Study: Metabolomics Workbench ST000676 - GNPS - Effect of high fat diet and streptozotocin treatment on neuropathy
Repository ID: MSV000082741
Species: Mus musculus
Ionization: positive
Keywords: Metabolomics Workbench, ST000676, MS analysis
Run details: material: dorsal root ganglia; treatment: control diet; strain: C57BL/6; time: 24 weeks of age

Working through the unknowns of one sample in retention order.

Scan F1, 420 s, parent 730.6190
730.619 (458, C42H84NO8+ precursor), 712.603 (35), 568.566 (999, C36H74NO3+), 550.556 (683, C36H72NO2+), 532.545 (38), 302.306 (31), 284.295 (110, C18H38NO+), 266.283 (35)
ID: Probably HexCer 36:0;O2, C42H83NO8, as [M+H]+. Confidence 0.81.

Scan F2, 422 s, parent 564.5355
546.525 (999, C36H68NO2+), 528.536 (43), 528.506 (67), 516.509 (32), 280.265 (108, C18H34NO+), 264.269 (82, C18H34N+), 262.252 (566, C18H32N+), 250.252 (49, C17H32N+)
ID: Tentatively the lipid Cer 36:2;O2 (C36H69NO3, [M+H]+). Confidence 0.58.

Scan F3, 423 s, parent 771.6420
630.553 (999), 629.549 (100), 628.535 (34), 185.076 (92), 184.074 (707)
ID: Ion formula probably C44H88N2O6P+.

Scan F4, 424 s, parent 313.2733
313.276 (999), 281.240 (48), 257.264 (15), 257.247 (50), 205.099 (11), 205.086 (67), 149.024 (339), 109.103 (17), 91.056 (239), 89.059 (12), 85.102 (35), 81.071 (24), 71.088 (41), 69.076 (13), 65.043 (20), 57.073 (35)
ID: By mass alone: 85.102 C6H13+, 81.071 C6H9+. No formula scored well. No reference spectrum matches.

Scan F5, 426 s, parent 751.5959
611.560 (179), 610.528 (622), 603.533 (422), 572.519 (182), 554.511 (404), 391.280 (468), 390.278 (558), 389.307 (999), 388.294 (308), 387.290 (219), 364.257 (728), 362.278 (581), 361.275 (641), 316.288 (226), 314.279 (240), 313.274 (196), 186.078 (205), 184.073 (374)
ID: Tentative formulas, best first: C40H84N2O8P+, score 0.08. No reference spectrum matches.

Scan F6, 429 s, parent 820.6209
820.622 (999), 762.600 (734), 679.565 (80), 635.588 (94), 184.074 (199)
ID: Ion formula probably C48H87NO7P+.

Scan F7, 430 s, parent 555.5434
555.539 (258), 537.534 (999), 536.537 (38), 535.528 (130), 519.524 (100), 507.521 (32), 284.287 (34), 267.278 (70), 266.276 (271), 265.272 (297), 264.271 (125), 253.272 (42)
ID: Mass differences fit H2O to 537.534, 2 H2O to 519.524. Tentative formulas, best first: C34H71N2O3+, score 0.89. If right, neutral C34H70N2O3, [M+H]+. Assuming C34H71N2O3+: fragments: 537.534 C34H69N2O2+, 519.524 C34H67N2O+, 264.271 C18H34N+. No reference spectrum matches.

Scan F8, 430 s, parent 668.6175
668.619 (999, C41H82NO5+ precursor), 666.472 (11), 311.294 (133, C20H39O2+), 283.264 (114, C18H35O2+)
ID: Ion formula probably C41H82NO5+. Confidence 0.72.

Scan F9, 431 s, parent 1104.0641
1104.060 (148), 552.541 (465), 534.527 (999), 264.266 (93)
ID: Ion formula probably C70H139N2O6+. Some main peaks are unassigned, so the spectrum may be mixed.

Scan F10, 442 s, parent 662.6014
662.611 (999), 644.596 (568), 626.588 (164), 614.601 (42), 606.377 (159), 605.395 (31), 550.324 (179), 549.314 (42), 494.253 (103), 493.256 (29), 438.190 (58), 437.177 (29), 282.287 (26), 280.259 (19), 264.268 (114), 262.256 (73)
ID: Likely inorganic or metal-containing ion. Confidence 0.80.

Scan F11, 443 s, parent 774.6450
774.644 (441, C44H88NO9+ precursor), 756.631 (34), 633.571 (31), 612.591 (999, C38H78NO4+), 594.581 (538, C38H76NO3+), 576.571 (71, C38H74NO2+), 328.321 (37), 284.295 (47, C18H38NO+), 184.073 (82)
ID: Probably HexCer 38:0;O3, C44H87NO9, as [M+H]+. Confidence 0.74.

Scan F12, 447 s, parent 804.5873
787.646 (662), 769.635 (999), 746.599 (289), 663.574 (214, C45H75O3+), 619.598 (37), 619.567 (145, C40H75O4+), 607.585 (204, C43H75O+), 605.550 (236, C39H73O4+), 589.573 (143), 444.324 (72, C24H47NO4P+), 415.320 (278, C27H43O3+), 413.306 (233), 392.292 (131, C20H43NO4P+), 390.274 (146, C20H41NO4P+), 361.274 (72, C23H37O3+), 264.267 (44, C18H34N+), 185.075 (53), 184.074 (330, C5H15NO4P+)
ID: Ion formula C47H83NO7P+; adduct and structure open. Confidence 0.90.

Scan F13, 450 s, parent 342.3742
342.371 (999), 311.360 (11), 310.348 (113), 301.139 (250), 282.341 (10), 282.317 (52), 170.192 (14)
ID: Ion formula probably C22H48NO+.

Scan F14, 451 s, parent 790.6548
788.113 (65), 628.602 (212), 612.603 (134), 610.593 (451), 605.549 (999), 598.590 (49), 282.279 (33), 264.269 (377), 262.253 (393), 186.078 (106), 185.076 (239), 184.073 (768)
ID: Mass differences fit C6H10O5 to 628.602, C6H12O6 to 610.593. No formula scored well. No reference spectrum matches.

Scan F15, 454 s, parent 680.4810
680.476 (92, C42H67NO4P+ precursor), 665.743 (44), 665.527 (61), 665.330 (215), 665.149 (49), 664.938 (101), 664.537 (91), 663.450 (999, C42H64O4P+), 661.336 (47), 607.388 (534, C38H56O4P+), 551.326 (324, C34H48O4P+), 495.263 (217, C30H40O4P+), 439.201 (104, C26H32O4P+), 383.140 (51, C22H24O4P+)
ID: [M+NH4]+ of C42H63O4P; best candidate, uncertain: Tris(2,4-di-tert-butylphenyl)phosphate, CC(C)(C)c1ccc(OP(=O)(Oc2ccc(C(C)(C)C)cc2C(C)(C)C)Oc2ccc(C(C)(C)C)cc2C(C)(C)C)c(C(C)(C)C)c1. Confidence 0.59.
Possible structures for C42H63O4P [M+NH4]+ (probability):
Tris(2,4-di-tert-butylphenyl)phosphate, CC(C)(C)c1ccc(OP(=O)(Oc2ccc(C(C)(C)C)cc2C(C)(C)C)Oc2ccc(C(C)(C)C)cc2C(C)(C)C)c(C(C)(C)C)c1: 0.59
tris(3,5-ditert-butylphenyl) phosphate, CC(C)(C)c1cc(OP(=O)(Oc2cc(C(C)(C)C)cc(C(C)(C)C)c2)Oc2cc(C(C)(C)C)cc(C(C)(C)C)c2)cc(C(C)(C)C)c1: 0.04
other: 0.37

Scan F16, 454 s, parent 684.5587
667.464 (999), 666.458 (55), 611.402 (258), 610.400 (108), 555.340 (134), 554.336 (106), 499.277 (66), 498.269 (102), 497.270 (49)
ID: Ion formula probably C43H74NO5+. Some main peaks are unassigned, so the spectrum may be mixed.

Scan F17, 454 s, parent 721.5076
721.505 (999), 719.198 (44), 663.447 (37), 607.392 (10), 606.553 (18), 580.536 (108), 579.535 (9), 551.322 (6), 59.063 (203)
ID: Ion formula probably C44H70N2O4P+. Another ion of the same compound would help confirm this.

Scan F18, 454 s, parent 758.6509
758.648 (454, C44H88NO8+ precursor), 740.632 (33), 596.596 (999, C38H78NO3+), 578.586 (627, C38H76NO2+), 560.576 (37), 312.326 (36), 284.295 (64, C18H38NO+)
ID: Probably HexCer 38:0;O2, C44H87NO8, as [M+H]+. Confidence 0.85.

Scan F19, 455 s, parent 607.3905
607.391 (999, C38H56O4P+ precursor), 551.329 (679, C34H48O4P+), 495.266 (801, C30H40O4P+), 439.203 (322, C26H32O4P+), 383.140 (134, C22H24O4P+), 327.078 (70)
ID: C38H56O4P+; most likely C38H55O4P as [M+H]+. No structure assigned. Confidence 0.87.
Possible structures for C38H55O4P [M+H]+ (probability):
CC(C)(C)c1ccc(OP(=O)(Oc2ccc(C(C)(C)C)cc2C(C)(C)C)Oc2ccc(C(C)(C)C)cc2C(C)(C)C)cc1 (in silico): 0.16
(2-tert-butylphenyl) bis(2,4-ditert-butylphenyl) phosphate, CC(C)(C)c1ccc(OP(=O)(Oc2ccccc2C(C)(C)C)Oc2ccc(C(C)(C)C)cc2C(C)(C)C)c(C(C)(C)C)c1: 0.04
other: 0.80

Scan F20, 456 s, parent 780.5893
780.588 (952, C45H83NO7P+ precursor), 762.577 (75, C45H81NO6P+), 639.570 (535, C43H75O3+), 512.313 (123, C27H47NO6P+), 466.330 (34), 417.337 (69, C27H45O3+), 392.293 (664), 391.322 (149, C25H43O3+), 390.279 (71), 389.305 (999, C25H41O3+), 307.301 (61, C21H39O+), 294.316 (54, C20H40N+)
ID: Tentatively the lipid PE O-40:5 (C45H82NO7P, [M+H]+). Confidence 0.52.

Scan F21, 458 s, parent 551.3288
551.329 (999, C34H48O4P+ precursor), 495.266 (829, C30H40O4P+), 439.204 (330, C26H32O4P+), 383.141 (173, C22H24O4P+), 327.081 (141, C18H16O4P+)
ID: C34H48O4P+; most likely C34H47O4P as [M+H]+. No structure assigned. Confidence 0.75.
Possible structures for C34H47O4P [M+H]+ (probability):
bis(2,4-ditert-butylphenyl) phenyl phosphate, CC(C)(C)c1ccc(OP(=O)(Oc2ccccc2)Oc2ccc(C(C)(C)C)cc2C(C)(C)C)c(C(C)(C)C)c1: 0.28
CC(C)(C)c1ccc(OP(=O)(Oc2ccc(C(C)(C)C)cc2)Oc2ccc(C(C)(C)C)cc2C(C)(C)C)cc1 (in silico): 0.03
other: 0.69

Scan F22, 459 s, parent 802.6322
784.658 (999), 759.526 (31), 640.623 (262, C40H82NO4+), 623.563 (55, C39H75O5+), 622.608 (383), 621.597 (116, C44H77O+), 620.599 (44, C40H78NO3+), 606.615 (32), 605.550 (169, C39H73O4+), 604.592 (258), 603.593 (75), 602.590 (32), 592.597 (40), 341.305 (71, C21H41O3+), 339.292 (62), 265.275 (69), 264.269 (75, C18H34N+), 184.074 (256, C5H15NO4P+)
ID: Ion formula probably C45H89NO8P+. This scan alone may not settle the call. Confidence 0.79.

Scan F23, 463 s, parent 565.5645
565.566 (999, C36H73N2O2+ precursor), 550.632 (22), 550.609 (12), 547.565 (45), 327.368 (17), 327.335 (81, C20H43N2O+), 310.312 (234, C20H40NO+), 309.327 (83, C20H41N2+), 299.308 (76, C18H39N2O+), 282.278 (215, C18H36NO+), 281.293 (72, C18H37N2+)
ID: Likely N-[2-(hexadecanoylamino)ethyl]octadecanamide, CCCCCCCCCCCCCCCCCC(=O)NCCNC(=O)CCCCCCCCCCCCCCC or a close isomer (C36H72N2O2, [M+H]+). Confidence 0.73.
Possible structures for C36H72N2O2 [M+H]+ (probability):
N-[2-(hexadecanoylamino)ethyl]octadecanamide, CCCCCCCCCCCCCCCCCC(=O)NCCNC(=O)CCCCCCCCCCCCCCC: 0.73
other: 0.27

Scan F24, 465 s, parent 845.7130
845.701 (355), 828.679 (635), 810.670 (957), 787.666 (999, C46H91O9+), 782.643 (65), 666.633 (52), 661.603 (40), 660.599 (186), 648.618 (235), 647.615 (62), 630.607 (158, C38H80NO5+), 629.607 (45, C39H81O5+), 620.599 (37), 602.584 (31), 264.268 (32), 184.073 (161)
ID: Probably HexCer 42:1;O3, C48H93NO9, as [M+NH4]+. This scan alone may not settle the call. Confidence 0.79.

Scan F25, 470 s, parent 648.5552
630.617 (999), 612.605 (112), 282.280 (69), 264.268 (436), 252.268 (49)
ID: Ion formula probably C40H74NO5+. Some main peaks are unassigned, so the spectrum may be mixed.
